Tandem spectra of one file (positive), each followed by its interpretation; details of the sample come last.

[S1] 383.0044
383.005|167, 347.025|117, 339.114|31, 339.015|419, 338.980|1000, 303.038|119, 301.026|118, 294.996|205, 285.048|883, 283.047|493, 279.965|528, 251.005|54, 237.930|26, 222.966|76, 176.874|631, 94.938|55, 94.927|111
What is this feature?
Neutral losses: CO2 to 339.015. No formula scored well. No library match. Retention 0.5 min.

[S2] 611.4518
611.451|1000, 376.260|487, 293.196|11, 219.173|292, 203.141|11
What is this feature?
Tentative formulas, best first: C36H59N4O4+ (score 0.10, explains 86%). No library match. Retention 0.6 min.

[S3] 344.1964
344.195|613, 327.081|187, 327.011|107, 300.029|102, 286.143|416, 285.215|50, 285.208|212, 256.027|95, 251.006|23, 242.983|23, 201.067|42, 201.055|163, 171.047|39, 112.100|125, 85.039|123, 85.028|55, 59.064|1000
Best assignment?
Low-mass fragments fit 85.039 C3H5N2O+, 85.028 C4H5O2+. No formula scored well. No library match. Retention 0.7 min.

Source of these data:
Organism: Homo sapiens
Study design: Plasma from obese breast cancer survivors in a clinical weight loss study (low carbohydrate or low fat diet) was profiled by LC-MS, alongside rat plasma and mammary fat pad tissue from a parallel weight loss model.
Material: plasma
Method: QTOF positive mode
Project: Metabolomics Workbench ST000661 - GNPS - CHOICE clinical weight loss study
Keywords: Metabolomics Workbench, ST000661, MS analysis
